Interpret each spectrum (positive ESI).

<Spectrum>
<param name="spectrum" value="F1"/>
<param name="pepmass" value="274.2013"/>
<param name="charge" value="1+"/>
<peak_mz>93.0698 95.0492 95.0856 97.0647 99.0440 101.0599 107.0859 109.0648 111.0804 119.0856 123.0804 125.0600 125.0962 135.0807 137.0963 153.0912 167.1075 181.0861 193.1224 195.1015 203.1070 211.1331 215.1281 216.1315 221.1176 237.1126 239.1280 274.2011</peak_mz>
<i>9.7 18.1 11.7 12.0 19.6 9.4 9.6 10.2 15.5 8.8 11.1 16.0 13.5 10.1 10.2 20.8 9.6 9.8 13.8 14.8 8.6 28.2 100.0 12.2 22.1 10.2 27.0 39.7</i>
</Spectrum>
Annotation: Ion C14H28NO4+, likely [M]+ of C14H28NO4; structure open. Retention time: 1.9 min.
Structure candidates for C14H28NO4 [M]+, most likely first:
2-(8-carboxyoctanoyloxy)ethyl-trimethylazanium, C[N+](C)(C)CCOC(=O)CCCCCCCC(=O)O (in silico), p=0.11
not listed, p=0.89
Peak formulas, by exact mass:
274.2011: C14H28NO4+ (precursor)
215.1281: C11H19O4+
211.1331: C12H19O3+
193.1224: C12H17O2+
137.0963: C9H13O+
135.0807: C9H11O+
125.0600: C7H9O2+
119.0856: C9H11+
111.0804: C7H11O+
109.0648: C7H9O+
107.0859: C8H11+
101.0599: C5H9O2+
99.0440: C5H7O2+
97.0647: C6H9O+
95.0856: C7H11+
95.0492: C6H7O+
93.0698: C7H9+

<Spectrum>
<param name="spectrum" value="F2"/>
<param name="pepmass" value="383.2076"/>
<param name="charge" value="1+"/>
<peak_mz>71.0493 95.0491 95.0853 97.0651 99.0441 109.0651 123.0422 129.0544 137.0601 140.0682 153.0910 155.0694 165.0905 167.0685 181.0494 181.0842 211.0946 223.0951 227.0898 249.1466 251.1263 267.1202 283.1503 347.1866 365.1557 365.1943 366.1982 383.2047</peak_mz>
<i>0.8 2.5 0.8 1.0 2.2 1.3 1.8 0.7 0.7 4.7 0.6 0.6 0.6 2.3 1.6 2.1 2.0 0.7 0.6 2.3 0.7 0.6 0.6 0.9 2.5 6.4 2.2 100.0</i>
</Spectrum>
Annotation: Mass differences fit 2 H2O to 347.1866. Small ions: 95.0853 C7H11+. Retention time: 1.9 min.

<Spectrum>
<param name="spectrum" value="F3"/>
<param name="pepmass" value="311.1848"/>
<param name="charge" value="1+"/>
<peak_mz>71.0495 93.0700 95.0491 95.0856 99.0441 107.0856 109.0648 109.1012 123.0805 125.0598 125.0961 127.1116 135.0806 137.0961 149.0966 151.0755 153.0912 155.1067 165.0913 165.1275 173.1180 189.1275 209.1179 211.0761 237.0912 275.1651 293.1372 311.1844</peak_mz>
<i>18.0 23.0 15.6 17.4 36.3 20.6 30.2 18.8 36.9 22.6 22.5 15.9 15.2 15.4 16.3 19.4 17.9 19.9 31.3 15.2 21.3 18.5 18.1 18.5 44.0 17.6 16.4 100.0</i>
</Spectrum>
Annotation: The ion is C17H27O5+. Another ion of the same compound would help confirm this. Retention time: 2.0 min.
Peak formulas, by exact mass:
311.1844: C17H27O5+ (precursor)
275.1651: C17H23O3+
209.1179: C12H17O3+
189.1275: C13H17O+
173.1180: C9H17O3+
165.1275: C11H17O+
165.0913: C10H13O2+
155.1067: C9H15O2+
153.0912: C9H13O2+
151.0755: C9H11O2+
149.0966: C10H13O+
137.0961: C9H13O+
135.0806: C9H11O+
127.1116: C8H15O+
125.0598: C7H9O2+
109.1012: C8H13+
109.0648: C7H9O+
107.0856: C8H11+
99.0441: C5H7O2+
95.0856: C7H11+
95.0491: C6H7O+
93.0700: C7H9+
71.0495: C4H7O+

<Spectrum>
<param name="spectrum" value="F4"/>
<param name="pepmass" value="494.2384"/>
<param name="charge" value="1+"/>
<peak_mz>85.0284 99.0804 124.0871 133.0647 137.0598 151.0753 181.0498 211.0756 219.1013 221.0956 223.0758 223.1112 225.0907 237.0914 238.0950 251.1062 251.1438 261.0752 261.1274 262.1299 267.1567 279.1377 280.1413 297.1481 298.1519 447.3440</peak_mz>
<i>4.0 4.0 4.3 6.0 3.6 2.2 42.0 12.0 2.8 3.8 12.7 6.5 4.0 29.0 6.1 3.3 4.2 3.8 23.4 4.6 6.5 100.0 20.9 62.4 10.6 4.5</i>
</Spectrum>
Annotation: Ion C25H36NO9+, likely [M+NH4]+ of C25H32O9; structure open. Retention time: 2.0 min.
Peak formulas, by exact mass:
297.1481: C19H21O3+
261.1274: C19H17O+
251.1438: C18H19O+
237.0914: C16H13O2+
225.0907: C15H13O2+
223.1112: C16H15O+
223.0758: C15H11O2+
211.0756: C14H11O2+
181.0498: C9H9O4+
133.0647: C9H9O+
99.0804: C6H11O+

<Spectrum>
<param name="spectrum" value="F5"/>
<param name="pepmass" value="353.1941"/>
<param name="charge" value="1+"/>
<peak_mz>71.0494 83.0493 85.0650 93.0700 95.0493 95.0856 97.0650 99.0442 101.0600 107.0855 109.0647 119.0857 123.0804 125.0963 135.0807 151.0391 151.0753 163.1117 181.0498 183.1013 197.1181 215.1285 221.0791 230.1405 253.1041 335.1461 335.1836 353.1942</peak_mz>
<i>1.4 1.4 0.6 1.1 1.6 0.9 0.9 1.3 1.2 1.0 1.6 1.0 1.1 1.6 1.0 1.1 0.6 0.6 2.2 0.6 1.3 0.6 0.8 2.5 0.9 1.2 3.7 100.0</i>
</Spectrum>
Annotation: Ion formula probably C17H30NaO6+. This scan alone may not settle the call. Retention time: 2.0 min.
Peak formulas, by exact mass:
353.1942: C17H30NaO6+ (precursor)
335.1836: C17H28NaO5+
253.1041: C11H18NaO5+
221.0791: C10H14NaO4+
215.1285: C11H19O4+
197.1181: C11H17O3+
183.1013: C10H15O3+
181.0498: C9H9O4+
163.1117: C11H15O+
151.0753: C9H11O2+
151.0391: C8H7O3+
135.0807: C9H11O+
119.0857: C9H11+
109.0647: C7H9O+
107.0855: C8H11+
101.0600: C5H9O2+
99.0442: C5H7O2+
97.0650: C6H9O+
95.0856: C7H11+
95.0493: C6H7O+
93.0700: C7H9+
85.0650: C5H9O+
83.0493: C5H7O+
71.0494: C4H7O+

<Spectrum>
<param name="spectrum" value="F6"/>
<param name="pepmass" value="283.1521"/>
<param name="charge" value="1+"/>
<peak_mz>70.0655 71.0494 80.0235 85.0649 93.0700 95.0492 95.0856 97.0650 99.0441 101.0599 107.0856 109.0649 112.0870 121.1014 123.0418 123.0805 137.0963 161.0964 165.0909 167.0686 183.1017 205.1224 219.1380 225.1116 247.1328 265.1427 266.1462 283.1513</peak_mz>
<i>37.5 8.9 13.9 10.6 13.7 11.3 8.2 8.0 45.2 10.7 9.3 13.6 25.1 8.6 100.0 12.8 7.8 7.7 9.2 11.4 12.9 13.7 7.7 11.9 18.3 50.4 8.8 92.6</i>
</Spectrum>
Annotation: Mass differences fit H2O to 265.1427. Small ions: 121.1014 C9H13+, 107.0856 C8H11+, 95.0856 C7H11+, 93.0700 C7H9+, 80.0235 C3H2N3+, 70.0655 C4H8N+. Retention time: 2.1 min.

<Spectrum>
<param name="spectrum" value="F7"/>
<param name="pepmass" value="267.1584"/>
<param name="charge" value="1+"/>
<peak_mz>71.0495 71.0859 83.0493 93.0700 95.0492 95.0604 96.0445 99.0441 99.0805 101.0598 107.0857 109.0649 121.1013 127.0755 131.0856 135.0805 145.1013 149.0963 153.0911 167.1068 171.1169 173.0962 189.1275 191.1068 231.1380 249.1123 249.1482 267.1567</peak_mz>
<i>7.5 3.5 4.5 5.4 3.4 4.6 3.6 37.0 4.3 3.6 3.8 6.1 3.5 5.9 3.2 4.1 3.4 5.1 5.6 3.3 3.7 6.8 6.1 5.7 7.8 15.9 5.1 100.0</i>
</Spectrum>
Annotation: Mass differences fit H2O to 249.1482, 2 H2O to 231.1380. Small ions: 145.1013 C11H13+, 131.0856 C10H11+, 121.1013 C9H13+, 107.0857 C8H11+, 95.0604 C5H7N2+, 93.0700 C7H9+, 71.0859 C5H11+, 71.0495 C4H7O+. Retention time: 2.1 min.

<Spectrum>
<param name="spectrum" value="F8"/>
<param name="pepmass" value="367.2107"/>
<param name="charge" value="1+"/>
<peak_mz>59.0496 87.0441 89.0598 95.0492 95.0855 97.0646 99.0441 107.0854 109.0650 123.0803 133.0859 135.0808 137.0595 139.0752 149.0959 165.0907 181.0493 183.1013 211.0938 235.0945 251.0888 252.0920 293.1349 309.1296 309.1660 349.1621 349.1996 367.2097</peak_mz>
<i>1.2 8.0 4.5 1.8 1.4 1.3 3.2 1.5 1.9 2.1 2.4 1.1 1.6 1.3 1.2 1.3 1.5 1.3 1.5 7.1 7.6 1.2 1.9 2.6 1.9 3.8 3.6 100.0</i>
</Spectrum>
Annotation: Ion C20H31O6+, likely [M+H]+ of C20H30O6; structure open. This scan alone may not settle the call. Retention time: 2.1 min.
Peak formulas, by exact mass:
367.2097: C20H31O6+ (precursor)
349.1996: C20H29O5+
183.1013: C10H15O3+
181.0493: C9H9O4+
165.0907: C10H13O2+
149.0959: C10H13O+
139.0752: C8H11O2+
137.0595: C8H9O2+
135.0808: C9H11O+
133.0859: C6H13O3+
109.0650: C7H9O+
107.0854: C8H11+
99.0441: C5H7O2+
97.0646: C6H9O+
95.0855: C7H11+
95.0492: C6H7O+
89.0598: C4H9O2+
87.0441: C4H7O2+
59.0496: C3H7O+

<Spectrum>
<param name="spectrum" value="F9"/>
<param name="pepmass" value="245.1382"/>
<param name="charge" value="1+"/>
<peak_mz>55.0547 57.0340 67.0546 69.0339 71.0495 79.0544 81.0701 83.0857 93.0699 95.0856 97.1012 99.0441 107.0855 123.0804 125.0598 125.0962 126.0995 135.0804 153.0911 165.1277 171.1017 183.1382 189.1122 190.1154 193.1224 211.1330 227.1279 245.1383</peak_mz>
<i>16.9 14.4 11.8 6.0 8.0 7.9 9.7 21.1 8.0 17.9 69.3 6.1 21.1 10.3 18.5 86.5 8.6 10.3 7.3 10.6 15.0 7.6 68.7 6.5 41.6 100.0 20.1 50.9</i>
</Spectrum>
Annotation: The ion is C12H21O5+. Retention time: 2.1 min.
Peak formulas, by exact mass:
245.1383: C12H21O5+ (precursor)
227.1279: C12H19O4+
189.1122: C9H17O4+
183.1382: C11H19O2+
171.1017: C9H15O3+
165.1277: C11H17O+
153.0911: C9H13O2+
135.0804: C9H11O+
125.0598: C7H9O2+
107.0855: C8H11+
99.0441: C5H7O2+
97.1012: C7H13+
95.0856: C7H11+
93.0699: C7H9+
83.0857: C6H11+
81.0701: C6H9+
79.0544: C6H7+
71.0495: C4H7O+
69.0339: C4H5O+
67.0546: C5H7+
57.0340: C3H5O+
55.0547: C4H7+

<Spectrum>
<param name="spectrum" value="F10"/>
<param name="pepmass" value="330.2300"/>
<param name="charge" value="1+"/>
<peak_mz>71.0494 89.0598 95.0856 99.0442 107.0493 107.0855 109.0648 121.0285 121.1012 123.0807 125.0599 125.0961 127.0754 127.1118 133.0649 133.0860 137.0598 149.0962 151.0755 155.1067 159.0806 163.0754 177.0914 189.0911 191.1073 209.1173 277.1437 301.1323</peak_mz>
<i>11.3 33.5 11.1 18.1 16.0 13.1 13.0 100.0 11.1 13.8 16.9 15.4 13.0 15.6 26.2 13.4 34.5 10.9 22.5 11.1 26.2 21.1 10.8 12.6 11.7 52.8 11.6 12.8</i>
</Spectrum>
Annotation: Small ions: 121.1012 C9H13+, 107.0855 C8H11+, 95.0856 C7H11+, 89.0598 C4H9O2+. Retention time: 2.1 min.

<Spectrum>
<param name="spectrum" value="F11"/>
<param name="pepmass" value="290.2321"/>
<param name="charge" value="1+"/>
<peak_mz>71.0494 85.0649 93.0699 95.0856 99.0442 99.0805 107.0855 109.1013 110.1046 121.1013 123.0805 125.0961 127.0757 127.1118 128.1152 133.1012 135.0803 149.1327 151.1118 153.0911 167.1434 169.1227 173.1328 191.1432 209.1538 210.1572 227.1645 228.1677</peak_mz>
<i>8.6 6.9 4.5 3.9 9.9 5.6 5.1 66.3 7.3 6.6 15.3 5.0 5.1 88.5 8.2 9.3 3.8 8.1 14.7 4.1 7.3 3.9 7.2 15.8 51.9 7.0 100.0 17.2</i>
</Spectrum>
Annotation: Ion C15H32NO4+, likely [M+NH4]+ of C15H28O4; structure open. Retention time: 2.1 min.
Peak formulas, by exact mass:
227.1645: C13H23O3+
209.1538: C13H21O2+
191.1432: C13H19O+
173.1328: C13H17+
153.0911: C9H13O2+
151.1118: C10H15O+
149.1327: C11H17+
133.1012: C10H13+
127.1118: C8H15O+
127.0757: C7H11O2+
121.1013: C9H13+
109.1013: C8H13+
107.0855: C8H11+
99.0805: C6H11O+
99.0442: C5H7O2+
93.0699: C7H9+
85.0649: C5H9O+
71.0494: C4H7O+

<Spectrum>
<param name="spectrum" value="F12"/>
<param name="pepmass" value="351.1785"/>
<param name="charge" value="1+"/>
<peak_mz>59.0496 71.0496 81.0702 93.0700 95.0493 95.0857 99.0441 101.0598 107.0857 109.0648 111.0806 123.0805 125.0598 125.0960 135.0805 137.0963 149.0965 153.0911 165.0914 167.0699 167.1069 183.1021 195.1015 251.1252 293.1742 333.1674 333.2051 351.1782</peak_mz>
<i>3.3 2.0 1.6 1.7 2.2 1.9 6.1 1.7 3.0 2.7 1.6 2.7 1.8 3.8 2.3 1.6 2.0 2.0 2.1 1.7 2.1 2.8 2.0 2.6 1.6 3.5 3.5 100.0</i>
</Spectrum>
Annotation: Ion C17H28NaO6+, likely [M+Na]+ of C17H28O6; structure open. Retention time: 2.2 min.
Peak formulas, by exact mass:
351.1782: C17H28NaO6+ (precursor)
333.1674: C17H26NaO5+
251.1252: C12H20NaO4+
195.1015: C11H15O3+
183.1021: C10H15O3+
167.1069: C10H15O2+
167.0699: C9H11O3+
165.0914: C10H13O2+
153.0911: C9H13O2+
149.0965: C10H13O+
137.0963: C9H13O+
135.0805: C9H11O+
125.0598: C7H9O2+
111.0806: C7H11O+
109.0648: C7H9O+
107.0857: C8H11+
101.0598: C5H9O2+
99.0441: C5H7O2+
95.0857: C7H11+
95.0493: C6H7O+
93.0700: C7H9+
81.0702: C6H9+
71.0496: C4H7O+
59.0496: C3H7O+

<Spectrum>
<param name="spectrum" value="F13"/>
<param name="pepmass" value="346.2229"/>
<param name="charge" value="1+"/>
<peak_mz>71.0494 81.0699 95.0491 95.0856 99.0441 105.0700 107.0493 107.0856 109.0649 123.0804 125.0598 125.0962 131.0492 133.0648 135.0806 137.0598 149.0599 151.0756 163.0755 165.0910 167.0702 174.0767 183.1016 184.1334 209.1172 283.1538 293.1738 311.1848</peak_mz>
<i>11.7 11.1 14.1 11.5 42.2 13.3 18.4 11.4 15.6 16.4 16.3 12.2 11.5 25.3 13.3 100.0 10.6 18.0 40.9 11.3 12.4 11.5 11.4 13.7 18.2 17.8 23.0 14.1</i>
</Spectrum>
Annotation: Ion C17H32NO6+, likely [M+NH4]+ of C17H28O6; structure open. Retention time: 2.2 min.
Peak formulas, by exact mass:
311.1848: C17H27O5+
293.1738: C17H25O4+
283.1538: C15H23O5+
184.1334: C10H18NO2+
183.1016: C10H15O3+
174.0767: C7H12NO4+
167.0702: C9H11O3+
165.0910: C10H13O2+
163.0755: C10H11O2+
151.0756: C9H11O2+
149.0599: C9H9O2+
137.0598: C8H9O2+
135.0806: C9H11O+
133.0648: C9H9O+
131.0492: C9H7O+
125.0598: C7H9O2+
109.0649: C7H9O+
107.0856: C8H11+
107.0493: C7H7O+
105.0700: C8H9+
99.0441: C5H7O2+
95.0856: C7H11+
95.0491: C6H7O+
81.0699: C6H9+
71.0494: C4H7O+

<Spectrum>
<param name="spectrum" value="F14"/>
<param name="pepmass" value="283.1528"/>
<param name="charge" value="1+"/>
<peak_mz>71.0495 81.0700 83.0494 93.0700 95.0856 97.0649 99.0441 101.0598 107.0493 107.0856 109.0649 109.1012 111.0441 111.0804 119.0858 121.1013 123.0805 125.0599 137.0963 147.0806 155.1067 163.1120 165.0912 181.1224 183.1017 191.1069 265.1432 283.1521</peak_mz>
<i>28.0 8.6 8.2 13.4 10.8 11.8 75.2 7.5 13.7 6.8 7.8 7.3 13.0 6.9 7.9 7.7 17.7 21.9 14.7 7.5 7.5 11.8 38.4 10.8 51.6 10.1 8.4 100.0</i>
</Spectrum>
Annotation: Formula candidates: C15H23O5+ (100% of fragment height). If C15H23O5+: assigned ions: 265.1432 C15H21O4+, 191.1069 C12H15O2+, 183.1017 C10H15O3+, 181.1224 C11H17O2+, 165.0912 C10H13O2+, 163.1120 C11H15O+, 155.1067 C9H15O2+, 147.0806 C10H11O+, 137.0963 C9H13O+, 125.0599 C7H9O2+, 121.1013 C9H13+, 119.0858 C9H11+, 111.0804 C7H11O+, 111.0441 C6H7O2+, 109.1012 C8H13+, 109.0649 C7H9O+, 107.0856 C8H11+, 107.0493 C7H7O+, 101.0598 C5H9O2+, 99.0441 C5H7O2+, 97.0649 C6H9O+, 95.0856 C7H11+, 93.0700 C7H9+, 83.0494 C5H7O+, 81.0700 C6H9+, 71.0495 C4H7O+. Mass differences fit H2O to 265.1432, C6H10O4 to 137.0963, C6H10O5 to 121.1013. Retention time: 2.3 min.

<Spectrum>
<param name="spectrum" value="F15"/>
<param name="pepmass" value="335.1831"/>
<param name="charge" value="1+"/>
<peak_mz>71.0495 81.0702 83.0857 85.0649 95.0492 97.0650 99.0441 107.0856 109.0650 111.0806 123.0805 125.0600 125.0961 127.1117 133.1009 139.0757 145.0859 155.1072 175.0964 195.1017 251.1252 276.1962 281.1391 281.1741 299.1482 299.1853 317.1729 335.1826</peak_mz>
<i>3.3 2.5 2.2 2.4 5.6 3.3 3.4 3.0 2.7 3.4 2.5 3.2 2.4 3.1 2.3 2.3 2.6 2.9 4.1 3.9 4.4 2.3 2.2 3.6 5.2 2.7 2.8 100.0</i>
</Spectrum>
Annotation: Ion formula probably C17H28NaO5+. Retention time: 2.3 min.
Peak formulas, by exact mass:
335.1826: C17H28NaO5+ (precursor)
317.1729: C17H26NaO4+
299.1853: C16H27O5+
251.1252: C12H20NaO4+
195.1017: C11H15O3+
175.0964: C8H15O4+
155.1072: C9H15O2+
145.0859: C7H13O3+
139.0757: C8H11O2+
133.1009: C10H13+
127.1117: C8H15O+
125.0600: C7H9O2+
111.0806: C7H11O+
109.0650: C7H9O+
107.0856: C8H11+
99.0441: C5H7O2+
97.0650: C6H9O+
95.0492: C6H7O+
85.0649: C5H9O+
83.0857: C6H11+
81.0702: C6H9+
71.0495: C4H7O+

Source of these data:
Organism or sample type: Homo sapiens
MS platform: Q Exactive
Sample: method: C18 reverse phase, positive ESI, Q Exactive; extract: ethanol-water (9:1); material: arm skin swab; time: day 1
MassIVE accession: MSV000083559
